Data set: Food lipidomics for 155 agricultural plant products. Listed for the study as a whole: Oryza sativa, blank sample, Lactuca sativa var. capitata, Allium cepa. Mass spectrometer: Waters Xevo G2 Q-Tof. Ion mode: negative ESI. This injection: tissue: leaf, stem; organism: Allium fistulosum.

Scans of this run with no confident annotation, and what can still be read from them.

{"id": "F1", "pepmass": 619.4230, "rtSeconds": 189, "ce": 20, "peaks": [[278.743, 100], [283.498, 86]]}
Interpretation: Best ion formula, uncertain: C36H59O8-. This scan alone may not settle the call. Some main peaks are unassigned, so the spectrum may be mixed.

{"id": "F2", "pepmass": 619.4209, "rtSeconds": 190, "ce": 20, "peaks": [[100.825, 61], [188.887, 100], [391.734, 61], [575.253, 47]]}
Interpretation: Best ion formula, uncertain: C36H59O8-. Some main peaks are unassigned, so the spectrum may be mixed.

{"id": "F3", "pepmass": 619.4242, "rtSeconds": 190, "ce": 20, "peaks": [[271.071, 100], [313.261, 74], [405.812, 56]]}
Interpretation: Best ion formula, uncertain: C36H59O8-. This scan alone may not settle the call. Some main peaks are unassigned, so the spectrum may be mixed.

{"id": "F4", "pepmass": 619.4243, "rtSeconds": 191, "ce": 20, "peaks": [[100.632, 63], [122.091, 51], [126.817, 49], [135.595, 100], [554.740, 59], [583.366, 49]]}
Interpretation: Best ion formula, uncertain: C36H59O8-. This scan alone may not settle the call. Some main peaks are unassigned, so the spectrum may be mixed.

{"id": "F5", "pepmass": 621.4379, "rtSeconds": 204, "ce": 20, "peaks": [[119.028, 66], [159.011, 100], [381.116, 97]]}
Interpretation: Best ion formula, uncertain: C36H61O8-. This scan alone may not settle the call. Some main peaks are unassigned, so the spectrum may be mixed.

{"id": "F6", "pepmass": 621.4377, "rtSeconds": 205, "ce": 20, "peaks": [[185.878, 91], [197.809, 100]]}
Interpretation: Best ion formula, uncertain: C36H61O8-. This scan alone may not settle the call. Some main peaks are unassigned, so the spectrum may be mixed.

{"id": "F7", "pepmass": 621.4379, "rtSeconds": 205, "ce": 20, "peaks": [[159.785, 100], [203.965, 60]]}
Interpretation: Ion formula C36H61O8-; adduct and structure open. This scan alone may not settle the call. Some main peaks are unassigned, so the spectrum may be mixed.

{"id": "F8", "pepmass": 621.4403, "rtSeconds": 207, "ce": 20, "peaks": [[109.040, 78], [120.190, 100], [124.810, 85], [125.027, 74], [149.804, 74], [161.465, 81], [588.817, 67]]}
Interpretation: Ion formula C36H61O8-; adduct and structure open. This scan alone may not settle the call. Some main peaks are unassigned, so the spectrum may be mixed.

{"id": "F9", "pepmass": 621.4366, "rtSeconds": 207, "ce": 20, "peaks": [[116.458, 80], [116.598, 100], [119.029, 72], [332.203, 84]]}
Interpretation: Ion formula C36H61O8-; adduct and structure open. This scan alone may not settle the call. Some main peaks are unassigned, so the spectrum may be mixed.

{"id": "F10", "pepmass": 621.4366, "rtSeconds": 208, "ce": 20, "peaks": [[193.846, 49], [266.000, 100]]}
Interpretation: Ion formula C36H61O8-; adduct and structure open. This scan alone may not settle the call. Some main peaks are unassigned, so the spectrum may be mixed.

{"id": "F11", "pepmass": 738.5097, "rtSeconds": 208, "ce": 20, "peaks": [[152.994, 6], [279.234, 100, "C18H31O2-"], [280.235, 23], [458.275, 3], [738.501, 40, "C41H73NO8P- (precursor)"]]}
Interpretation: Ion C41H73NO8P-, likely [M-H]- of C41H74NO8P; structure open. Class: Glycerophospholipids. (p = 0.99)

{"id": "F12", "pepmass": 822.5318, "rtSeconds": 216, "ce": 20, "peaks": [[147.122, 2], [277.218, 100, "C18H29O2-"], [278.218, 12], [279.228, 2], [491.372, 2], [502.279, 2], [551.166, 5], [570.175, 6], [762.518, 53], [762.613, 2], [763.494, 23, "C43H72O9P- (C2H5NO lost)"], [764.510, 8], [822.536, 3, "C45H77NO10P- (precursor)"]]}
Interpretation: Tentatively the lipid PC 36:6 (C44H76NO8P, [M+HCOO]-). (p = 0.59)

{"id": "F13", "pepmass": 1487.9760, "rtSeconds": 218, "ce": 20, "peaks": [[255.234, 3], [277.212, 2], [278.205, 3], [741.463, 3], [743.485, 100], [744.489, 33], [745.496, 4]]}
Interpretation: Ion formula C80H145O20P2-; adduct and structure open. This ion alone may not settle the call. Some main peaks are unassigned, so the spectrum may be mixed.

{"id": "F14", "pepmass": 730.5456, "rtSeconds": 220, "ce": 20, "peaks": [[101.025, 32, "C4H5O3-"], [113.018, 8], [119.036, 9], [143.035, 10, "C6H7O4-"], [144.029, 7], [179.047, 33], [225.220, 20], [253.217, 8, "C16H29O2-"], [279.230, 20], [326.269, 89, "C19H36NO3-"], [327.269, 33, "C23H35O-"], [568.491, 32], [569.485, 15, "C37H63NO3-•"], [730.548, 100, "C40H76NO10- (precursor)"]]}
Interpretation: Ion C40H76NO10-, likely [M-H]- of C40H77NO10; structure open. This scan alone may not settle the call. (p = 0.92)

{"id": "F15", "pepmass": 776.5536, "rtSeconds": 220, "ce": 20, "peaks": [[101.025, 21, "C4H5O3-"], [143.053, 50], [326.276, 40], [327.277, 30], [579.511, 35], [608.598, 25], [686.370, 17], [719.522, 97], [730.545, 100, "C40H76NO10- (CH2O2 lost)"], [731.544, 59], [732.848, 28]]}
Interpretation: Best ion formula, uncertain: C41H78NO12-. Class: Sphingolipids. (p = 0.86)

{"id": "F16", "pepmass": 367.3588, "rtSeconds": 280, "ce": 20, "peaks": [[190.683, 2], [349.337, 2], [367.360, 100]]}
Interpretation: Ion formula C24H47O2-; adduct and structure open. This scan alone may not settle the call.

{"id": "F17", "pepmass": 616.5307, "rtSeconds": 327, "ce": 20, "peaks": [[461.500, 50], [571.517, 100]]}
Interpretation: Best ion formula, uncertain: C39H70NO4-. This ion alone may not settle the call. Some main peaks are unassigned, so the spectrum may be mixed.

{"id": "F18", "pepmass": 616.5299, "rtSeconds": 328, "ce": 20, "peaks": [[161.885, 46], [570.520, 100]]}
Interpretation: Ion formula C39H70NO4-; adduct and structure open. This ion alone may not settle the call.

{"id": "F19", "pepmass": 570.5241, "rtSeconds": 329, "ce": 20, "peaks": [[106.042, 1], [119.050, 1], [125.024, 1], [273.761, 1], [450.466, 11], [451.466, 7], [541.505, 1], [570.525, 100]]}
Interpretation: Ion formula C38H68NO2-; adduct and structure open. This scan alone may not settle the call.

{"id": "F20", "pepmass": 616.5301, "rtSeconds": 330, "ce": 20, "peaks": [[495.484, 100, "C35H61N-•"], [512.489, 86]]}
Interpretation: Ion formula C39H70NO4-; adduct and structure open. Class: Phenols. This ion alone may not settle the call. (p = 0.97)

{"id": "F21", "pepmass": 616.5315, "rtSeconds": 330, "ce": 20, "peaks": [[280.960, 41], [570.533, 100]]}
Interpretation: Ion formula C39H70NO4-; adduct and structure open. This ion alone may not settle the call.

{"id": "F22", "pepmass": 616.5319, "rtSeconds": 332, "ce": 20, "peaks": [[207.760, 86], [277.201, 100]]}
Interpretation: Best ion formula, uncertain: C39H70NO4-. This ion alone may not settle the call. Some main peaks are unassigned, so the spectrum may be mixed.

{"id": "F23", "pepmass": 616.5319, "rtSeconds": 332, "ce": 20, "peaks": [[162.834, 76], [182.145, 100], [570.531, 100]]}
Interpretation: Ion formula C39H70NO4-; adduct and structure open. This ion alone may not settle the call. Some main peaks are unassigned, so the spectrum may be mixed.

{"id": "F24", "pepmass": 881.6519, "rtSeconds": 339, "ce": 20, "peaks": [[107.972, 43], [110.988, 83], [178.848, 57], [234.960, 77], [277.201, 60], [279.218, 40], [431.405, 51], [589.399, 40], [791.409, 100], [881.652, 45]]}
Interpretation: Best ion formula, uncertain: C54H89O9-. This scan alone may not settle the call. Some main peaks are unassigned, so the spectrum may be mixed.

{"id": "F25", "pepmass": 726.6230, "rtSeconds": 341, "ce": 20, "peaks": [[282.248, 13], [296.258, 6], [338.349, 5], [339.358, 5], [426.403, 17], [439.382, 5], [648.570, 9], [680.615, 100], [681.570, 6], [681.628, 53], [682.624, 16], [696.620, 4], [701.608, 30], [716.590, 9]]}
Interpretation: Ion formula C43H84NO7-; adduct and structure open. This scan alone may not settle the call.

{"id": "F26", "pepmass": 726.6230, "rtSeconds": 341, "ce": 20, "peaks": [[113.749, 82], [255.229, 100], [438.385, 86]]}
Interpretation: Ion formula C43H84NO7-; adduct and structure open. This scan alone may not settle the call. Some main peaks are unassigned, so the spectrum may be mixed.

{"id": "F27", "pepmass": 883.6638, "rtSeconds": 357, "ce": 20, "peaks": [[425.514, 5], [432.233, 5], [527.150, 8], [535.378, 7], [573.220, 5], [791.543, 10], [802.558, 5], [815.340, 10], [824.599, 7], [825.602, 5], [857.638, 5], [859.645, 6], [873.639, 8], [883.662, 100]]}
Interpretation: Best ion formula, uncertain: C54H91O9-. This scan alone may not settle the call.

{"id": "F28", "pepmass": 644.5647, "rtSeconds": 359, "ce": 20, "peaks": [[221.038, 46], [598.560, 100, "C40H72NO2- (CH2O2 lost)"]]}
Interpretation: Ion formula C41H74NO4-; adduct and structure open. Class: Phenols. This ion alone may not settle the call. (p = 0.93)

{"id": "F29", "pepmass": 598.5555, "rtSeconds": 359, "ce": 20, "peaks": [[107.048, 1], [125.023, 5], [291.819, 2], [450.297, 1], [475.462, 1], [478.499, 18, "C32H64NO-"], [479.507, 5], [480.516, 1], [598.556, 100, "C40H72NO2- (precursor)"]]}
Interpretation: Tentatively N-[2-(4-hydroxyphenyl)ethyl]dotriacontanamide, CCCCCCCCCCCCCCCCCCCCCCCCCCCCCCCC(=O)NCCc1ccc(O)cc1 or a related isomer (C40H73NO2, [M-H]-). Class: Phenols. (p = 0.55).
Chance of each structure for C40H73NO2 [M-H]-: N-[2-(4-hydroxyphenyl)ethyl]dotriacontanamide, CCCCCCCCCCCCCCCCCCCCCCCCCCCCCCCC(=O)NCCc1ccc(O)cc1 55%; none of these 45%
